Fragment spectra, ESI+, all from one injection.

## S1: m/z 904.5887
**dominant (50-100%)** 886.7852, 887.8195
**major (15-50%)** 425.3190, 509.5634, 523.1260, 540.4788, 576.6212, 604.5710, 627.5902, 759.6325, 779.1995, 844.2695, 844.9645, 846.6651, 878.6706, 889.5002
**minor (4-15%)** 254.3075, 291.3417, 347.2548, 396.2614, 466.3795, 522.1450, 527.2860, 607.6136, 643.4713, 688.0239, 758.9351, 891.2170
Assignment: Best ion formula, uncertain: C47H87NO13P+. Much of the strong signal is not assigned to this ion. Retention 17.1 min.

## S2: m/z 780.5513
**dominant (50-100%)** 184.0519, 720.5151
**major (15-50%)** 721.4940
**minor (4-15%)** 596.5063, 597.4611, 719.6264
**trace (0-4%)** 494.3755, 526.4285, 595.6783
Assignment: Likely the lipid PC 36:5 (C44H78NO8P, [M+H]+). Retention 17.1 min.

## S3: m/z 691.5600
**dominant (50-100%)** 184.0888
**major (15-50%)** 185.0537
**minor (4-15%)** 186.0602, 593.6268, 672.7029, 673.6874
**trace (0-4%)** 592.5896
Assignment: Reads as inorganic or metal-containing ion. This scan alone may not settle the call. Retention 17.2 min.

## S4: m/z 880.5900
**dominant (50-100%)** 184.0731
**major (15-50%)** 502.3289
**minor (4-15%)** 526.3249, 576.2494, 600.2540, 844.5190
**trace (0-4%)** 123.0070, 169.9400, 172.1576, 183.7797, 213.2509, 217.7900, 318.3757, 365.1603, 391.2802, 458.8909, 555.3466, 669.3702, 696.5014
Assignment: Best ion formula, uncertain: C45H87NO13P+. This scan alone may not settle the call. Retention 17.3 min.
Peaks:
184.0731 C5H15NO4P+
502.3289 C26H49NO6P+

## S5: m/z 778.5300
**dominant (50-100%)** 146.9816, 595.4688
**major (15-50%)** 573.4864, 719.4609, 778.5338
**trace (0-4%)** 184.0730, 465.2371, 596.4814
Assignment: Best ion formula, uncertain: C42H78NNaO8P+. Class: Glycerophospholipids. Retention 17.5 min.
Peaks:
146.9816 C2H5NaO4P+
719.4609 C39H69NaO8P+ (loss of C3H9N)
778.5338 C42H78NNaO8P+ precursor

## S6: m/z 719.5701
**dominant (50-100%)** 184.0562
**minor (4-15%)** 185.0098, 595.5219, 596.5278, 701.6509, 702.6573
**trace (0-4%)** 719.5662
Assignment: Best ion formula, uncertain: C39H80N2O7P+. This scan alone may not settle the call. Retention 17.5 min.

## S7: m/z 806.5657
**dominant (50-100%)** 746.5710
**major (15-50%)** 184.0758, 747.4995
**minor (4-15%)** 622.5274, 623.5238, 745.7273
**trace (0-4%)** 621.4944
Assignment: Composition C46H81NO8P+; not identified further. Retention 17.7 min.

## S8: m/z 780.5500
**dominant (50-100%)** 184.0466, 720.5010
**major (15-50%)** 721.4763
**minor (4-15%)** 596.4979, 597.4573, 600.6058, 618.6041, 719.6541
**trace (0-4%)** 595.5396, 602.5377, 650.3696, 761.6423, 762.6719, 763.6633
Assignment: Best ion formula, uncertain: C44H79NO8P+. This scan alone may not settle the call. Retention 17.8 min.

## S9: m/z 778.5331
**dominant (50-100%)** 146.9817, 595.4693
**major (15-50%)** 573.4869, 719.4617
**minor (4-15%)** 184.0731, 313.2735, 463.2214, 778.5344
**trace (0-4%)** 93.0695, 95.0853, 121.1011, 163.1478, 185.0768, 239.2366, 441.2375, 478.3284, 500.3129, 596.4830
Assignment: Best ion formula, uncertain: C42H78NNaO8P+. Class: Glycerophospholipids. Retention 18.0 min.
Peaks:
146.9817 C2H5NaO4P+
313.2735 C19H37O3+
463.2214 C23H37NaO6P+
573.4869 C37H65O4+
719.4617 C39H69NaO8P+ (loss of C3H9N)
778.5344 C42H78NNaO8P+ precursor

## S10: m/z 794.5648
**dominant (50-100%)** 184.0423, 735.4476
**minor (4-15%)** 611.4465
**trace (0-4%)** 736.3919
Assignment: Best ion formula, uncertain: C45H81NO8P+. This scan alone may not settle the call. Much of the strong signal is not assigned to this ion. Retention 18.0 min.

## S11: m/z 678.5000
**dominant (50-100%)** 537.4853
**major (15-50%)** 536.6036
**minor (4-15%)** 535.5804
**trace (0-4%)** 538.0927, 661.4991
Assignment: Reads as inorganic or metal-containing ion. This scan alone may not settle the call. Retention 18.1 min.

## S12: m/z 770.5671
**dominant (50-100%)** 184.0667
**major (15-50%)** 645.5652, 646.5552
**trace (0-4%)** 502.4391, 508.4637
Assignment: Best ion formula, uncertain: C43H81NO8P+. This scan alone may not settle the call. Much of the strong signal is not assigned to this ion. Retention 18.2 min.

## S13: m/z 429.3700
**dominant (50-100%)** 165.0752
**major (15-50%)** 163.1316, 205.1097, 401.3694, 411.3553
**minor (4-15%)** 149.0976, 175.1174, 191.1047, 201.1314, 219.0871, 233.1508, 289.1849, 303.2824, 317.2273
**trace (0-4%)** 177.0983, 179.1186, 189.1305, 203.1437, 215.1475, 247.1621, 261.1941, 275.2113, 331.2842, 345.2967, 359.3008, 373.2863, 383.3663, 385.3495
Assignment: Best ion formula, uncertain: C29H49O2+. This scan alone may not settle the call. Much of the strong signal is not assigned to this ion. Retention 19.0 min.

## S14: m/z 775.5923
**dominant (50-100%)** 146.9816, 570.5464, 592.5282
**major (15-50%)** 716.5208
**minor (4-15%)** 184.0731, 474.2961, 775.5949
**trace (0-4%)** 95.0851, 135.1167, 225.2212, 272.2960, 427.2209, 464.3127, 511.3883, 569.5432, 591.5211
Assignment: Best ion formula, uncertain: C42H84N2O8P+. This scan alone may not settle the call. Retention 19.4 min.
Peaks:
184.0731 C5H15NO4P+
474.2961 C24H45NO6P+
570.5464 C35H72NO4+
592.5282 C37H70NO4+
716.5208 C39H75NO8P+ (loss of C3H9N)
775.5949 C42H84N2O8P+ precursor

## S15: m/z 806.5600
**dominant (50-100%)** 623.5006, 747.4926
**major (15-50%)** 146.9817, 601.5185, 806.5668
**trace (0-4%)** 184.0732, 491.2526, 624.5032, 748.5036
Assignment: Likely the lipid PC 36:3 (C44H82NO8P, [M+Na]+). Retention 19.5 min.
Peaks:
146.9817 C2H5NaO4P+
601.5185 C39H69O4+
747.4926 C41H73NaO8P+ (loss of C3H9N)
806.5668 C44H82NNaO8P+ precursor

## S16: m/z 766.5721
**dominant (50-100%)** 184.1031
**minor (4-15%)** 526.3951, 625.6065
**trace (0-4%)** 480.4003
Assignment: Best ion formula, uncertain: C44H81NO7P+. This scan alone may not settle the call. Much of the strong signal is not assigned to this ion. Retention 19.7 min.

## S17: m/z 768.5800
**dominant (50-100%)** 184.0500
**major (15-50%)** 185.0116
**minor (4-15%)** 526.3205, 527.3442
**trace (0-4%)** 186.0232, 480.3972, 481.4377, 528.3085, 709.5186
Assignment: Best ion formula, uncertain: C44H81NO7P+. The selected precursor is its M+2 isotope peak. Retention 19.7 min.

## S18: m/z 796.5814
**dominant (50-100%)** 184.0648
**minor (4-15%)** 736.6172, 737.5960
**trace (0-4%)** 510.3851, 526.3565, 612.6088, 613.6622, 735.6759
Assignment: Best ion formula, uncertain: C45H83NO8P+. Class: Glycerophospholipids. Retention 19.7 min.

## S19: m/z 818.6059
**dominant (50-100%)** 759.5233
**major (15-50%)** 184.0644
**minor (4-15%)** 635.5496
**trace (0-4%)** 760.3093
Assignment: Best ion formula, uncertain: C48H85NO7P+. This scan alone may not settle the call. Retention 19.8 min.

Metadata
Organism or sample type: Homo sapiens
Acquired on: LTQ Velos ETD
Clinical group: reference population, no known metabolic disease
Material: blood plasma
Method: LC-MS/MS lipidomics positive mode
Project: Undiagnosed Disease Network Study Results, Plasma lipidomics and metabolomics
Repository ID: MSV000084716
